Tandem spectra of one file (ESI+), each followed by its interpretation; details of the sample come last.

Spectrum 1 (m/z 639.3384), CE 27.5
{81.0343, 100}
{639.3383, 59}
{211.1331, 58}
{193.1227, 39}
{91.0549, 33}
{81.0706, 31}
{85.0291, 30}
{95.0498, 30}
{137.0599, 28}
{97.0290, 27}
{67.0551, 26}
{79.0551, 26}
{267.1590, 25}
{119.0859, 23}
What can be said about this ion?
Ion formula probably C33H51O12+.
Fragment ions: 67.0551 C5H7+; 79.0551 C6H7+; 81.0343 C5H5O+; 81.0706 C6H9+; 85.0291 C4H5O2+; 91.0549 C7H7+; 95.0498 C6H7O+; 97.0290 C5H5O2+; 119.0859 C9H11+; 137.0599 C8H9O2+; 193.1227 C12H17O2+; 211.1331 C12H19O3+; 267.1590 C15H23O4+; 639.3383 C33H51O12+ (precursor)

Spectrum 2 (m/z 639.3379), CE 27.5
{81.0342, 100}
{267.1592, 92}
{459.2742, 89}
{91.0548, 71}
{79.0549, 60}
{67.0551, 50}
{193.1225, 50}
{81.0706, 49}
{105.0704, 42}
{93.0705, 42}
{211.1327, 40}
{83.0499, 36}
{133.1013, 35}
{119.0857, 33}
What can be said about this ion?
Ion formula probably C33H51O12+.
Fragment ions: 67.0551 C5H7+; 79.0549 C6H7+; 81.0342 C5H5O+; 81.0706 C6H9+; 83.0499 C5H7O+; 91.0548 C7H7+; 93.0705 C7H9+; 105.0704 C8H9+; 119.0857 C9H11+; 133.1013 C10H13+; 193.1225 C12H17O2+; 211.1327 C12H19O3+; 267.1592 C15H23O4+; 459.2742 C27H39O6+ (C6H12O6 lost)

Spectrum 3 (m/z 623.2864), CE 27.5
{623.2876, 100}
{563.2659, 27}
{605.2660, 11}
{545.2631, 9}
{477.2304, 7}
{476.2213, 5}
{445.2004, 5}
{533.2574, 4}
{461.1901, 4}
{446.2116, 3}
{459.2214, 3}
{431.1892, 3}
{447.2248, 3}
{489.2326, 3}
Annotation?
Ion C36H39N4O6+, likely [M+H]+ of C36H38N4O6; structure open. Likely class: Tetrapyrroles and derivatives.
Fragment ions: 445.2004 C26H27N3O4+•; 446.2116 C31H28NO2+ (C5H11N3O4 lost); 447.2248 C22H31N4O6+ (C14H8 lost); 477.2304 C30H29N4O2+ (C6H10O4 lost); 563.2659 C34H35N4O4+ (C2H4O2 lost); 623.2876 C36H39N4O6+ (precursor)
Possible structures for C36H38N4O6 [M+H]+ (probability): 0.14 C=Cc1c(C)c2cc3nc(cc4nc(cc5[nH]c(cc1[nH]2)c(C)c5CCC(=O)O)C(CCC(=O)O)=C4C)C(C)=C3C(C)OC(C)=O; 0.06 C=Cc1c(C)c2cc3nc(cc4nc(cc5[nH]c(cc1[nH]2)c(C)c5C(C)OC(C)=O)C(C)=C4CCC(=O)O)C(CCC(=O)O)=C3C; 0.05 CC1=C(CCC(=O)O)c2cc3nc(cc4[nH]c(cc5[nH]c(cc1n2)c(C)c5C(C)C=O)c(C)c4C(C)C=O)C(C)=C3CCC(=O)O; 0.75 none of these

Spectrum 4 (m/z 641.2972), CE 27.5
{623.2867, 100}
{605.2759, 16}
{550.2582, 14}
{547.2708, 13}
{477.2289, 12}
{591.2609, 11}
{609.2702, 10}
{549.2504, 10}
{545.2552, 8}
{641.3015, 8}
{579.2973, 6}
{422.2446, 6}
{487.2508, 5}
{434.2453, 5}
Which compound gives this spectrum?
Ion C36H41N4O7+, likely [M+H]+ of C36H40N4O7; structure open. Likely class: Tetrapyrroles and derivatives.
Fragment ions: 422.2446 C25H32N3O3+; 434.2453 C26H32N3O3+; 487.2508 C32H31N4O+ (C4H10O6 lost); 549.2504 C33H33N4O4+ (C3H8O3 lost); 579.2973 C35H39N4O4+ (CH2O3 lost); 591.2609 C35H35N4O5+ (CH6O2 lost); 605.2759 C36H37N4O5+ (2 H2O lost); 609.2702 C35H37N4O6+ (CH4O lost); 623.2867 C36H39N4O6+ (H2O lost); 641.3015 C36H41N4O7+ (precursor)

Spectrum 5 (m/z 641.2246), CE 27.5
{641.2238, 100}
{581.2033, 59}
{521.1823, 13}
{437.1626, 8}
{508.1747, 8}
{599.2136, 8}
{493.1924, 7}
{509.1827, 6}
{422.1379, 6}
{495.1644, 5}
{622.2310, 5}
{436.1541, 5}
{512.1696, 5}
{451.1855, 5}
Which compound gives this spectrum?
Ion C34H33N4O9+, likely [M+H]+ of C34H32N4O9; structure open.
Fragment ions: 437.1626 C26H21N4O3+; 509.1827 C29H25N4O5+ (C5H8O4 lost); 581.2033 C32H29N4O7+ (C2H4O2 lost); 599.2136 C32H31N4O8+ (C2H2O lost); 641.2238 C34H33N4O9+ (precursor)

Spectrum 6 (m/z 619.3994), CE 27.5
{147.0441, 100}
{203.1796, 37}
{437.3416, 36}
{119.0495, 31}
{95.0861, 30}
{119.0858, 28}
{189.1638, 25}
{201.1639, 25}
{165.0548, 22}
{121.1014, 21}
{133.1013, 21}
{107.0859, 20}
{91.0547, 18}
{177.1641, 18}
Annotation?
Tentatively 3-O-cis-Coumaroylmaslinic acid, CC1(C)CCC2(C(=O)O)CCC3(C)C(=CCC4C5(C)CC(O)C(OC(=O)C=Cc6ccc(O)cc6)C(C)(C)C5CCC43C)C2C1 or a related isomer (C39H54O6, [M+H]+). Likely class: Prenol lipids.
Fragment ions: 91.0547 C7H7+; 95.0861 C7H11+; 107.0859 C8H11+; 119.0495 C8H7O+; 119.0858 C9H11+; 121.1014 C9H13+; 133.1013 C10H13+; 147.0441 C9H7O2+; 165.0548 C9H9O3+; 177.1641 C13H21+; 189.1638 C14H21+; 201.1639 C15H21+; 203.1796 C15H23+; 437.3416 C30H45O2+ (C9H10O4 lost)
Possible structures for C39H54O6 [M+H]+ (probability): 0.12 3-O-cis-Coumaroylmaslinic acid, CC1(C)CCC2(C(=O)O)CCC3(C)C(=CCC4C5(C)CC(O)C(OC(=O)C=Cc6ccc(O)cc6)C(C)(C)C5CCC43C)C2C1; 0.07 CC1CCC2(C(=O)O)CCC3(C)C(=CCC4C5(C)CC(O)C(OC(=O)C=Cc6ccc(O)cc6)C(C)(C)C5CCC43C)C2C1C; 0.03 coumaroylhederagenin, CC1(C)CCC2(C(=O)O)CCC3(C)C(=CCC4C5(C)CCC(O)C(C)(COC(=O)C=Cc6ccc(O)cc6)C5CCC43C)C2C1; 0.78 none of these

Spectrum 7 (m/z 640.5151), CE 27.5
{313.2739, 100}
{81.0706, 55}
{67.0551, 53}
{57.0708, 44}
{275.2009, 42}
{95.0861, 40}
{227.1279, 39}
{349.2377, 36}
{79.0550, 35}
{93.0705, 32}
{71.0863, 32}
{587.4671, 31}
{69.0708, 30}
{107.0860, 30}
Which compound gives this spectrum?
Ion formula probably C37H70NO7+.
Fragment ions: 57.0708 C4H9+; 67.0551 C5H7+; 69.0708 C5H9+; 71.0863 C5H11+; 79.0550 C6H7+; 81.0706 C6H9+; 93.0705 C7H9+; 95.0861 C7H11+; 107.0860 C8H11+; 227.1279 C12H19O4+; 275.2009 C18H27O2+; 313.2739 C19H37O3+; 349.2377 C21H33O4+; 587.4671 C37H63O5+ (2 H2O + NH3 lost)

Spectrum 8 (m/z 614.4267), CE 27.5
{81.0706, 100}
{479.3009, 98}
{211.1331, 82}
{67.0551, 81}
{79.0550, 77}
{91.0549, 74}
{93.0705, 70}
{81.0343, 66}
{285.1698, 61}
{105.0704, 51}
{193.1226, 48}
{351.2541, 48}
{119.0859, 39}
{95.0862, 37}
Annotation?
Ion C33H60NO9+, likely [M+NH4]+ of C33H56O9; structure open.
Fragment ions: 67.0551 C5H7+; 79.0550 C6H7+; 81.0343 C5H5O+; 81.0706 C6H9+; 91.0549 C7H7+; 93.0705 C7H9+; 95.0862 C7H11+; 105.0704 C8H9+; 119.0859 C9H11+; 193.1226 C12H17O2+; 211.1331 C12H19O3+; 285.1698 C15H25O5+; 351.2541 C21H35O4+

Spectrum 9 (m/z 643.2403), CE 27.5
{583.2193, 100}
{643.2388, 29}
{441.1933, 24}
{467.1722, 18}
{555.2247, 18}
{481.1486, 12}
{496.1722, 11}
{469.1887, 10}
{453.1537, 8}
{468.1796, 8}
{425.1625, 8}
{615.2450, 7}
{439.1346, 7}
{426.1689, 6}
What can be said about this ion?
Ion C34H35N4O9+, likely [M+H]+ of C34H34N4O9; structure open.
Fragment ions: 425.1625 C25H21N4O3+; 439.1346 C31H19O3+; 441.1933 C26H25N4O3+; 469.1887 C27H25N4O4+ (C7H10O5 lost); 481.1486 C24H23N3O8+•; 496.1722 C25H26N3O8+ (C9H9NO lost); 555.2247 C31H31N4O6+ (C3H4O3 lost); 583.2193 C32H31N4O7+ (C2H4O2 lost); 615.2450 C33H35N4O8+ (CO lost); 643.2388 C34H35N4O9+ (precursor)

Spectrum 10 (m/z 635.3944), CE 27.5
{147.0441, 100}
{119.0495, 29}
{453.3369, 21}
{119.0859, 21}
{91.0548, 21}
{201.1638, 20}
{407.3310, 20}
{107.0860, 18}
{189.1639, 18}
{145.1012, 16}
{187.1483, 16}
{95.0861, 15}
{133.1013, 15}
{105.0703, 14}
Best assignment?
Tentatively 3-O-Coumaroylarjunolic acid, CC1(C)CCC2(C(=O)O)CCC3(C)C(=CCC4C5(C)CC(O)C(OC(=O)C=Cc6ccc(O)cc6)C(C)(CO)C5CCC43C)C2C1 or a related isomer (C39H54O7, [M+H]+). Likely class: Prenol lipids.
Fragment ions: 91.0548 C7H7+; 95.0861 C7H11+; 105.0703 C8H9+; 107.0860 C8H11+; 119.0495 C8H7O+; 119.0859 C9H11+; 133.1013 C10H13+; 145.1012 C11H13+; 147.0441 C9H7O2+; 187.1483 C14H19+; 189.1639 C14H21+; 201.1638 C15H21+; 407.3310 C29H43O+; 453.3369 C30H45O3+ (C9H10O4 lost)
Possible structures for C39H54O7 [M+H]+ (probability): 0.17 3-O-trans-p-coumaroyltormentic acid, CC1CCC2(C(=O)O)CCC3(C)C(=CCC4C5(C)CC(O)C(OC(=O)C=Cc6ccc(O)cc6)C(C)(C)C5CCC43C)C2C1(C)O; 0.04 3-O-Coumaroylarjunolic acid, CC1(C)CCC2(C(=O)O)CCC3(C)C(=CCC4C5(C)CC(O)C(OC(=O)C=Cc6ccc(O)cc6)C(C)(CO)C5CCC43C)C2C1; 0.04 CC1(C)CCC2(C(=O)O)CCC3(C)C(=CCC4C5(C)CC(O)C(O)C(C)(COC(=O)C=Cc6ccc(O)cc6)C5CCC43C)C2C1; 0.03 3-O-Coumaroylasiatic acid, CC1CCC2(C(=O)O)CCC3(C)C(=CCC4C5(C)CC(O)C(OC(=O)C=Cc6ccc(O)cc6)C(C)(CO)C5CCC43C)C2C1C; 0.72 none of these

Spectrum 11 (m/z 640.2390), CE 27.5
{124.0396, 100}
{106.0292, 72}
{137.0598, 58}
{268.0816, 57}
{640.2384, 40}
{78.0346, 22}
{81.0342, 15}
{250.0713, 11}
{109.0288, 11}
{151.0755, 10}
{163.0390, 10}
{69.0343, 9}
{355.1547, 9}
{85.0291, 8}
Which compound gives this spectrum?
Candidate ion formulas, none certain: C33H38NO12+ (84% of fragment height). Assuming C33H38NO12+: fragment formulas: 355.1547 C21H23O5+, 268.0816 C12H14NO6+, 250.0713 C12H12NO5+, 163.0390 C9H7O3+, 151.0755 C9H11O2+, 137.0598 C8H9O2+, 124.0396 C6H6NO2+, 109.0288 C6H5O2+, 106.0292 C6H4NO+, 85.0291 C4H5O2+, 81.0342 C5H5O+, 78.0346 C5H4N+, 69.0343 C4H5O+. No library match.

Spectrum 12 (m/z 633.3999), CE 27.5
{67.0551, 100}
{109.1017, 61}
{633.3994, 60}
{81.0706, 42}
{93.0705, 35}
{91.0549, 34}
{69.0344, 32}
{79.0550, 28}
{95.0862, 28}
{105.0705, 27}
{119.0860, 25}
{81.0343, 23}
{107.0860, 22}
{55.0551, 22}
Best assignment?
Small ions: 119.0860 C9H11+, 109.1017 C8H13+, 107.0860 C8H11+, 105.0705 C8H9+, 95.0862 C7H11+, 93.0705 C7H9+, 91.0549 C7H7+. No formula scored well. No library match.

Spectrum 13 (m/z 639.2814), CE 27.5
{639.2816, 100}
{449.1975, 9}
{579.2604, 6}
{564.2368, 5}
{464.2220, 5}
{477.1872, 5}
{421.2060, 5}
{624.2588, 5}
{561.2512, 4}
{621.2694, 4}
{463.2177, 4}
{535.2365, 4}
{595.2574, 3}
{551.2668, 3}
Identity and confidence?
Ion C36H39N4O7+, likely [M+H]+ of C36H38N4O7; structure open. Likely class: Tetrapyrroles and derivatives.
Fragment ions: 421.2060 C29H27NO2+•; 463.2177 C34H27N2+ (C2H12N2O7 lost); 551.2668 C33H35N4O4+ (C3H4O3 lost); 561.2512 C34H33N4O4+ (C2H6O3 lost); 564.2368 C33H32N4O5+•; 579.2604 C34H35N4O5+ (C2H4O2 lost); 595.2574 C34H35N4O6+ (C2H4O lost); 624.2588 C35H36N4O7+•; 639.2816 C36H39N4O7+ (precursor)

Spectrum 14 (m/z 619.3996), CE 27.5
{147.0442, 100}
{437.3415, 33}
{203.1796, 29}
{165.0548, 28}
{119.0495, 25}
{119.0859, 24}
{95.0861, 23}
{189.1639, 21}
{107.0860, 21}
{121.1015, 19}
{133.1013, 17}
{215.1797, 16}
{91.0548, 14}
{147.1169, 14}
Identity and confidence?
Tentatively 3-O-cis-Coumaroylmaslinic acid, CC1(C)CCC2(C(=O)O)CCC3(C)C(=CCC4C5(C)CC(O)C(OC(=O)C=Cc6ccc(O)cc6)C(C)(C)C5CCC43C)C2C1 or a related isomer (C39H54O6, [M+H]+). Likely class: Prenol lipids.
Fragment ions: 91.0548 C7H7+; 95.0861 C7H11+; 107.0860 C8H11+; 119.0495 C8H7O+; 119.0859 C9H11+; 121.1015 C9H13+; 133.1013 C10H13+; 147.0442 C9H7O2+; 147.1169 C11H15+; 165.0548 C9H9O3+; 189.1639 C14H21+; 203.1796 C15H23+; 215.1797 C16H23+; 437.3415 C30H45O2+ (C9H10O4 lost)
Possible structures for C39H54O6 [M+H]+ (probability): 0.12 3-O-cis-Coumaroylmaslinic acid, CC1(C)CCC2(C(=O)O)CCC3(C)C(=CCC4C5(C)CC(O)C(OC(=O)C=Cc6ccc(O)cc6)C(C)(C)C5CCC43C)C2C1; 0.07 CC1CCC2(C(=O)O)CCC3(C)C(=CCC4C5(C)CC(O)C(OC(=O)C=Cc6ccc(O)cc6)C(C)(C)C5CCC43C)C2C1C; 0.03 coumaroylhederagenin, CC1(C)CCC2(C(=O)O)CCC3(C)C(=CCC4C5(C)CCC(O)C(C)(COC(=O)C=Cc6ccc(O)cc6)C5CCC43C)C2C1; 0.78 none of these

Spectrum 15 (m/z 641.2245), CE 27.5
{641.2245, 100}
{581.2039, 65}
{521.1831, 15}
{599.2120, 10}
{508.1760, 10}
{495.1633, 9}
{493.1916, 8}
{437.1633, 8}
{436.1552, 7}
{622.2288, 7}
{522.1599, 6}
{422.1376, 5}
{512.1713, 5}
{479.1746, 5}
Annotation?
Ion C34H33N4O9+, likely [M+H]+ of C34H32N4O9; structure open.
Fragment ions: 436.1552 C28H22NO4+; 437.1633 C28H23NO4+•; 495.1633 C25H25N3O8+•; 508.1760 C31H26NO6+ (C3H7N3O3 lost); 512.1713 C30H26NO7+ (C4H7N3O2 lost); 581.2039 C32H29N4O7+ (C2H4O2 lost); 641.2245 C34H33N4O9+ (precursor)

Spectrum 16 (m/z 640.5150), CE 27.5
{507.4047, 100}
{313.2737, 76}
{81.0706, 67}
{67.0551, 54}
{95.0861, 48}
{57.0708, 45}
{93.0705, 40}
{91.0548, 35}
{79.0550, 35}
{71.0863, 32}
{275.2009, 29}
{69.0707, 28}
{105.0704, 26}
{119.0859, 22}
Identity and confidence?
Ion C37H70NO7+, likely [M+NH4]+ of C37H66O7; structure open.
Fragment ions: 57.0708 C4H9+; 67.0551 C5H7+; 69.0707 C5H9+; 71.0863 C5H11+; 79.0550 C6H7+; 81.0706 C6H9+; 91.0548 C7H7+; 93.0705 C7H9+; 95.0861 C7H11+; 105.0704 C8H9+; 119.0859 C9H11+; 275.2009 C18H27O2+; 313.2737 C19H37O3+; 507.4047 C31H55O5+ (C6H15NO2 lost)

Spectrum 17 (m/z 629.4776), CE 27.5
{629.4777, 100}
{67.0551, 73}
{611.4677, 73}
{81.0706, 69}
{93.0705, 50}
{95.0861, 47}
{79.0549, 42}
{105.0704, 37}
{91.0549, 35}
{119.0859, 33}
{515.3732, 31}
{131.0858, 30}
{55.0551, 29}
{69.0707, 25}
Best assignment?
Mass differences fit H2O to 611.4677. Small ions: 131.0858 C10H11+, 119.0859 C9H11+, 105.0704 C8H9+, 95.0861 C7H11+, 93.0705 C7H9+, 91.0549 C7H7+, 79.0549 C6H7+. No formula scored well. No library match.

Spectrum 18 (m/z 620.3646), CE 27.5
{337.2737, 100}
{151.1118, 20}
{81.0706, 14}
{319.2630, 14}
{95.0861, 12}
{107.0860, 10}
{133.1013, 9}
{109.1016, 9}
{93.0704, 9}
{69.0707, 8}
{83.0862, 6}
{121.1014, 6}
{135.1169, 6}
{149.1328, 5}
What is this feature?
Ion formula probably C30H54NO12+.
Fragment ions: 69.0707 C5H9+; 81.0706 C6H9+; 83.0862 C6H11+; 93.0704 C7H9+; 95.0861 C7H11+; 107.0860 C8H11+; 109.1016 C8H13+; 121.1014 C9H13+; 133.1013 C10H13+; 135.1169 C10H15+; 149.1328 C11H17+; 151.1118 C10H15O+; 319.2630 C21H35O2+; 337.2737 C21H37O3+

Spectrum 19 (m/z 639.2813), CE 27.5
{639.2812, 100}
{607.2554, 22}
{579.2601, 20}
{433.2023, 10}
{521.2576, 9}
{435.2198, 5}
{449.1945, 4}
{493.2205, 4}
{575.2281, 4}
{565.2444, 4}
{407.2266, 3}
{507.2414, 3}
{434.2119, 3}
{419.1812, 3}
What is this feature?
Ion formula probably C36H39N4O7+.
Fragment ions: 407.2266 C29H29NO+•; 434.2119 C30H28NO2+; 435.2198 C28H27N4O+; 449.1945 C25H27N3O5+•; 493.2205 C27H31N3O6+•; 565.2444 C33H33N4O5+ (C3H6O2 lost); 579.2601 C34H35N4O5+ (C2H4O2 lost); 607.2554 C35H35N4O6+ (CH4O lost); 639.2812 C36H39N4O7+ (precursor)
Possible structures for C36H38N4O7 [M+H]+ (probability): 0.06 CCC1=C(C)C2=NC1=CC1=NC3=C(C4=NC(=CC5=NC(=C2)C(C)=C5C)C(C)C4CCC(=O)OC)C(OC)(C(=O)OC)OC(=O)C3=C1C (in silico); 0.04 C=CC1=C(C)C2=CC3=NC(=C(C)C3=CO)C=C3NC(=C(CC(=O)OC)C4=NC(=CC1=N2)C(C)=C4C(=O)OC)C(CCC(=O)OC)C3C; 0.90 none of these

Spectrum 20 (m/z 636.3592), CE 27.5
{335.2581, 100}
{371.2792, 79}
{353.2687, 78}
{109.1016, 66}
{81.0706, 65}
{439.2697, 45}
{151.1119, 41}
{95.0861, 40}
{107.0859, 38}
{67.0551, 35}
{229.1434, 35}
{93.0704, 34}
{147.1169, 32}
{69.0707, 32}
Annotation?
Ion C30H54NO13+, likely [M+NH4]+ of C30H50O13; structure open.
Fragment ions: 67.0551 C5H7+; 69.0707 C5H9+; 81.0706 C6H9+; 93.0704 C7H9+; 95.0861 C7H11+; 107.0859 C8H11+; 109.1016 C8H13+; 147.1169 C11H15+; 151.1119 C10H15O+; 229.1434 C12H21O4+; 335.2581 C21H35O3+; 353.2687 C21H37O4+; 371.2792 C21H39O5+; 439.2697 C24H39O7+ (C6H15NO6 lost)

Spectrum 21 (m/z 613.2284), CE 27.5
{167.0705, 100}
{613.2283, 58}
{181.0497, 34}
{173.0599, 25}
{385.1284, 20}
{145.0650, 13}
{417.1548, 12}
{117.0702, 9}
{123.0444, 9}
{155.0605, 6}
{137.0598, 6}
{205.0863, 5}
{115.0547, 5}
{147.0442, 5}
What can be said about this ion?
Ion formula probably C32H37O12+. Likely class: Furanoid lignans.
Fragment ions: 115.0547 C9H7+; 117.0702 C9H9+; 123.0444 C7H7O2+; 137.0598 C8H9O2+; 145.0650 C10H9O+; 147.0442 C9H7O2+; 167.0705 C9H11O3+; 173.0599 C11H9O2+; 181.0497 C9H9O4+; 205.0863 C12H13O3+; 385.1284 C21H21O7+; 417.1548 C22H25O8+ (C10H12O4 lost); 613.2283 C32H37O12+ (precursor)

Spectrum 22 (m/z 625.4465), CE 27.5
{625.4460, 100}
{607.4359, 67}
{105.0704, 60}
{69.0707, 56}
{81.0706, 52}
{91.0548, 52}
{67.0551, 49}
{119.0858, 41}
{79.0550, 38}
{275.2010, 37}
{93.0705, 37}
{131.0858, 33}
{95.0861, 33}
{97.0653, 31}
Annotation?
Ion formula probably C39H61O6+.
Fragment ions: 67.0551 C5H7+; 69.0707 C5H9+; 79.0550 C6H7+; 81.0706 C6H9+; 91.0548 C7H7+; 93.0705 C7H9+; 95.0861 C7H11+; 97.0653 C6H9O+; 105.0704 C8H9+; 119.0858 C9H11+; 131.0858 C10H11+; 275.2010 C18H27O2+; 607.4359 C39H59O5+ (H2O lost); 625.4460 C39H61O6+ (precursor)

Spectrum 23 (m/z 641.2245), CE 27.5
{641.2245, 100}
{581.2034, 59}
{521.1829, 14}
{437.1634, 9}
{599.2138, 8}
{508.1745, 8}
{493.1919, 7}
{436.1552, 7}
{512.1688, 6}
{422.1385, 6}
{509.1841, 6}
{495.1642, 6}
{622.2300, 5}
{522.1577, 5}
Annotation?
Ion C34H33N4O9+, likely [M+H]+ of C34H32N4O9; structure open.
Fragment ions: 436.1552 C28H22NO4+; 437.1634 C28H23NO4+•; 509.1841 C29H25N4O5+ (C5H8O4 lost); 512.1688 C25H26N3O9+ (C9H7N lost); 522.1577 C31H24NO7+ (C3H9N3O2 lost); 581.2034 C32H29N4O7+ (C2H4O2 lost); 599.2138 C32H31N4O8+ (C2H2O lost); 641.2245 C34H33N4O9+ (precursor)

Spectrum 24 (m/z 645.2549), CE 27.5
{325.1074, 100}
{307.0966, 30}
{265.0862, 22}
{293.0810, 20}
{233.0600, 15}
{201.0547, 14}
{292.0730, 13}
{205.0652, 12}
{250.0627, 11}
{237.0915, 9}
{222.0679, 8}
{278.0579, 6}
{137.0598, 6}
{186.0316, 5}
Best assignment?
Ion formula probably C33H41O13+.
Fragment ions: 137.0598 C8H9O2+; 201.0547 C12H9O3+; 205.0652 C15H9O+; 233.0600 C16H9O2+; 237.0915 C16H13O2+; 250.0627 C16H10O3+•; 265.0862 C17H13O3+; 292.0730 C18H12O4+•; 293.0810 C18H13O4+; 307.0966 C19H15O4+; 325.1074 C19H17O5+

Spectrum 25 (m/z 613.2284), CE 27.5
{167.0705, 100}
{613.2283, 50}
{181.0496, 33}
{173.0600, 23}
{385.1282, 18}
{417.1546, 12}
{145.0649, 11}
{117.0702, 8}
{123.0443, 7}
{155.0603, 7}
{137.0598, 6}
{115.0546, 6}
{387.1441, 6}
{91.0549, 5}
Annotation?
Ion formula probably C32H37O12+. Likely class: Furanoid lignans.
Fragment ions: 91.0549 C7H7+; 115.0546 C9H7+; 117.0702 C9H9+; 123.0443 C7H7O2+; 137.0598 C8H9O2+; 145.0649 C10H9O+; 167.0705 C9H11O3+; 173.0600 C11H9O2+; 181.0496 C9H9O4+; 385.1282 C21H21O7+; 387.1441 C21H23O7+; 417.1546 C22H25O8+ (C10H12O4 lost); 613.2283 C32H37O12+ (precursor)

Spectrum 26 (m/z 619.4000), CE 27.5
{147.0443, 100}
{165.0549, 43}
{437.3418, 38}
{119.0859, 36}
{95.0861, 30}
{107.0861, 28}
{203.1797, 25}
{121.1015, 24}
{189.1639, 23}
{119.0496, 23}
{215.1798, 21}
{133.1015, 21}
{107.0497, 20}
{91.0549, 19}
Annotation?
Tentatively 3-O-cis-Coumaroylmaslinic acid, CC1(C)CCC2(C(=O)O)CCC3(C)C(=CCC4C5(C)CC(O)C(OC(=O)C=Cc6ccc(O)cc6)C(C)(C)C5CCC43C)C2C1 or a related isomer (C39H54O6, [M+H]+). Likely class: Prenol lipids.
Fragment ions: 91.0549 C7H7+; 95.0861 C7H11+; 107.0497 C7H7O+; 107.0861 C8H11+; 119.0496 C8H7O+; 119.0859 C9H11+; 121.1015 C9H13+; 133.1015 C10H13+; 147.0443 C9H7O2+; 165.0549 C9H9O3+; 189.1639 C14H21+; 203.1797 C15H23+; 215.1798 C16H23+; 437.3418 C30H45O2+ (C9H10O4 lost)
Possible structures for C39H54O6 [M+H]+ (probability): 0.12 3-O-cis-Coumaroylmaslinic acid, CC1(C)CCC2(C(=O)O)CCC3(C)C(=CCC4C5(C)CC(O)C(OC(=O)C=Cc6ccc(O)cc6)C(C)(C)C5CCC43C)C2C1; 0.07 CC1CCC2(C(=O)O)CCC3(C)C(=CCC4C5(C)CC(O)C(OC(=O)C=Cc6ccc(O)cc6)C(C)(C)C5CCC43C)C2C1C; 0.03 coumaroylhederagenin, CC1(C)CCC2(C(=O)O)CCC3(C)C(=CCC4C5(C)CCC(O)C(C)(COC(=O)C=Cc6ccc(O)cc6)C5CCC43C)C2C1; 0.78 none of these

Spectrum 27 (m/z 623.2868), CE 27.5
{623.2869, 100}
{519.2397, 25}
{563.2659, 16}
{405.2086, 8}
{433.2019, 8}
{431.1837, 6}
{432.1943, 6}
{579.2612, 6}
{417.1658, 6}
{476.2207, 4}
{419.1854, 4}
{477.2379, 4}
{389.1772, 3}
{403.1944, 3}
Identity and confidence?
Ion formula probably C36H39N4O6+.
Fragment ions: 389.1772 C26H21N4+; 403.1944 C29H25NO+•; 405.2086 C27H25N4+; 417.1658 C33H21+; 419.1854 C26H27O5+; 431.1837 C25H25N3O4+•; 477.2379 C28H33N2O5+ (C8H6N2O lost); 519.2397 C32H31N4O3+ (C4H8O3 lost); 563.2659 C34H35N4O4+ (C2H4O2 lost); 579.2612 C34H35N4O5+ (C2H4O lost); 623.2869 C36H39N4O6+ (precursor)

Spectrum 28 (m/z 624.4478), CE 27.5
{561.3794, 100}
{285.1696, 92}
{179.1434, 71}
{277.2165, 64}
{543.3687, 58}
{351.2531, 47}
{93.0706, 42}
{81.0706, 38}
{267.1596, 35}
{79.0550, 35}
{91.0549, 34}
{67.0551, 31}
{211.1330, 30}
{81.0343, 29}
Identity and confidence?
Ion formula probably C35H62NO8+.
Fragment ions: 67.0551 C5H7+; 79.0550 C6H7+; 81.0343 C5H5O+; 81.0706 C6H9+; 91.0549 C7H7+; 93.0706 C7H9+; 179.1434 C12H19O+; 211.1330 C12H19O3+; 267.1596 C15H23O4+; 277.2165 C18H29O2+; 285.1696 C15H25O5+; 351.2531 C21H35O4+; 543.3687 C33H51O6+ (C2H11NO2 lost); 561.3794 C33H53O7+ (C2H9NO lost)

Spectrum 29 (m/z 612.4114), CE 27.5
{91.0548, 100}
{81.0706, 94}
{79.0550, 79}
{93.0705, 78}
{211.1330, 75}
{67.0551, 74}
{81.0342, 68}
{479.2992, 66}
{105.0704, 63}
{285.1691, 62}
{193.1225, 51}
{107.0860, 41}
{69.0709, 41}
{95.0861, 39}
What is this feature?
Ion formula probably C33H58NO9+.
Fragment ions: 67.0551 C5H7+; 69.0709 C5H9+; 79.0550 C6H7+; 81.0342 C5H5O+; 81.0706 C6H9+; 91.0548 C7H7+; 93.0705 C7H9+; 95.0861 C7H11+; 105.0704 C8H9+; 107.0860 C8H11+; 193.1225 C12H17O2+; 211.1330 C12H19O3+

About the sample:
Source given for the study: Forsythia viridissima
Instrument: Q Exactive
Dataset: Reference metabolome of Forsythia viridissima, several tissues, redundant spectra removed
